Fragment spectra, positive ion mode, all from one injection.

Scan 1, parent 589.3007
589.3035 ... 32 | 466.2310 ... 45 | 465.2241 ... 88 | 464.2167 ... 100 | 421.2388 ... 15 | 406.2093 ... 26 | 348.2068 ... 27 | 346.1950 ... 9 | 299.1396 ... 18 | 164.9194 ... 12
Ion C33H41N4O6+, likely [M+H]+ of C33H40N4O6; structure open. Likely class: Tetrapyrroles and derivatives. (p = 0.85). Observed at 278 s.
Candidates for C33H40N4O6 [M+H]+, with the chance of each: CC=C1C(=CC2=NC(=Cc3[nH]c(CC4NC(=O)C(CC)=C4C)c(C)c3CCC(=O)O)C(CCC(=O)O)=C2C)NC(=O)C1C (in silico): 0.13 | something else: 0.87
Peak assignments: 299.1396 = C20H17N3+• | 346.1950 = C15H28N3O6+ | 348.2068 = C22H26N3O+ | 406.2093 = C21H30N2O6+• | 464.2167 = C26H30N3O5+ | 466.2310 = C26H32N3O5+ | 589.3035 = C33H41N4O6+ precursor

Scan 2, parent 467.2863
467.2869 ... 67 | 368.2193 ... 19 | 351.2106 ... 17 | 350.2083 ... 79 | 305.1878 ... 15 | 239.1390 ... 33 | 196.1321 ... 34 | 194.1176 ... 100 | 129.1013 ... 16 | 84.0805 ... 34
Formula candidates: C23H39N4O6+ (score 0.88, explains 82%). Top candidate: [M+H]+ of C23H38N4O6. Assuming C23H39N4O6+: fragment formulas: 239.1390 C12H19N2O3+, 196.1321 C11H18NO2+, 194.1176 C11H16NO2+, 129.1013 C6H13N2O+, 84.0805 C5H10N+. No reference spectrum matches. Observed at 238 s.

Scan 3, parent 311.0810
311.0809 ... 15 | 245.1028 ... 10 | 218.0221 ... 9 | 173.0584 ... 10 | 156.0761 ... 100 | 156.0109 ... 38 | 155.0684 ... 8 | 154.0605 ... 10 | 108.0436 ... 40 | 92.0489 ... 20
Likely Sulfadimethoxine, COc1cc(NS(=O)(=O)c2ccc(N)cc2)nc(OC)n1 (C12H14N4O4S, [M+H]+). Likely class: Benzene and substituted derivatives. (p = 0.79). Observed at 234 s.
Candidates for C12H14N4O4S [M+H]+, with the chance of each: Sulfadimethoxine, COc1cc(NS(=O)(=O)c2ccc(N)cc2)nc(OC)n1: 0.79 | sulphamoprine, COc1cc(OC)nc(NS(=O)(=O)c2ccc(N)cc2)n1: 0.09 | Sulfadoxine, COc1ncnc(NS(=O)(=O)c2ccc(N)cc2)c1OC: 0.05 | something else: 0.07
Peak assignments: 92.0489 = C6H6N+ (piece *c1ccc(N)cc1) | 108.0436 = C6H6NO+ | 154.0605 = C6H8N3O2+ (piece *Nc1cc(OC)nc(OC)n1) | 156.0109 = C6H6NO2S+ (piece *S(=O)(=O)c1ccc(N)cc1) | 156.0761 = C6H10N3O2+ (piece *Nc1cc(OC)nc(OC)n1) | 218.0221 = C6H8N3O4S+ (piece *S(=O)(=O)Nc1cc(OC)nc(OC)n1) | 245.1028 = C12H13N4O2+ | 311.0809 = C12H15N4O4S+ precursor

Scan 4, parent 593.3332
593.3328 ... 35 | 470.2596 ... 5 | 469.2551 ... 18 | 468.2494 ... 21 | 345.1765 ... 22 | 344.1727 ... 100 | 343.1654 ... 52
Ion C33H45N4O6+, likely [M+H]+ of C33H44N4O6; structure open. Likely class: Tetrapyrroles and derivatives. (p = 0.74). Observed at 247 s.
Candidates for C33H44N4O6 [M+H]+, with the chance of each: CCC1=C(C)C(Cc2[nH]c(C=C3N=C(CC4NC(=O)C(C)C4CC)C(C)=C3CCC(=O)O)c(CCC(=O)O)c2C)NC1=O (in silico): 0.16 | something else: 0.84
Peak assignments: 343.1654 = C19H23N2O4+ | 344.1727 = C19H24N2O4+• | 469.2551 = C26H35N3O5+• | 593.3328 = C33H45N4O6+ precursor

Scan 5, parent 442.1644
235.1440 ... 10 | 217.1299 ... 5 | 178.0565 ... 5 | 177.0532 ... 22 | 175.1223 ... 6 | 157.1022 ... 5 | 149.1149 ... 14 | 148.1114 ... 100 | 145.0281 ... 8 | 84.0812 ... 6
Small ions: 148.1114 C10H14N+, 84.0812 C5H10N+. Formula: undetermined. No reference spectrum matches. Observed at 232 s.

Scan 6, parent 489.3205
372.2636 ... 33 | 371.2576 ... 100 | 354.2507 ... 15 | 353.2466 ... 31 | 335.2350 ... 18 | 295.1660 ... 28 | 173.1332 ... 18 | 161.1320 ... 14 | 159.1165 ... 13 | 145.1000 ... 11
Ion formula probably C29H45O6+. This scan alone may not settle the call. (p = 0.85). Observed at 268 s.
Candidates for C29H44O6 [M+H]+, with the chance of each: CC1(C)CCC2(C(=O)O)CCC3=C(CCC4C3(C)CCC3C4(C)CC(O)C(O)C3(C)C(=O)O)C2C1: 0.21 | something else: 0.79
Peak assignments: 145.1000 = C11H13+ | 159.1165 = C12H15+ | 161.1320 = C12H17+ | 353.2466 = C24H33O2+ | 371.2576 = C24H35O3+

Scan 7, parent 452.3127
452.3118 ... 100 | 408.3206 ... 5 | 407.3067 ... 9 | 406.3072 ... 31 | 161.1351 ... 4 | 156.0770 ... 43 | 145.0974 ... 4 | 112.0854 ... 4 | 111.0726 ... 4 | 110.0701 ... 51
Ion formula probably C24H42N3O5+. This spectrum alone may not be enough to confirm it. (p = 0.61). Observed at 256 s.
Candidates for C24H41N3O5 [M+H]+, with the chance of each: O=C(O)CCCCCCCCCCCCCCCCC(=O)NC(Cc1cnc[nH]1)C(=O)O (in silico): 0.06 | O=C(CCCCCCCC1OC1CCCCCCCCO)NC(Cc1cnc[nH]1)C(=O)O (in silico): 0.04 | something else: 0.90
Peak assignments: 110.0701 = C5H8N3+ | 145.0974 = C6H13N2O2+ | 156.0770 = C6H10N3O2+ | 408.3206 = C23H42N3O3+ | 452.3118 = C24H42N3O5+ precursor

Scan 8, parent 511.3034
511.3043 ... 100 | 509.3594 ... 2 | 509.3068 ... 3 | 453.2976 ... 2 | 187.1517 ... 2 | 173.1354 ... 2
Ion formula probably C29H44NaO6+. Observed at 293 s.

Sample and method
Organism: Mus musculus
MS platform: maXis
This injection: material: fecal pellet; latitude and longitude as deposited: 34.15 N, 118.14 W; method: C18 UHPLC maXis positive; extract: 50% methanol; genotype: TH-Cre; time: post-injection day 5; treatment: control (no stimulation)
Title: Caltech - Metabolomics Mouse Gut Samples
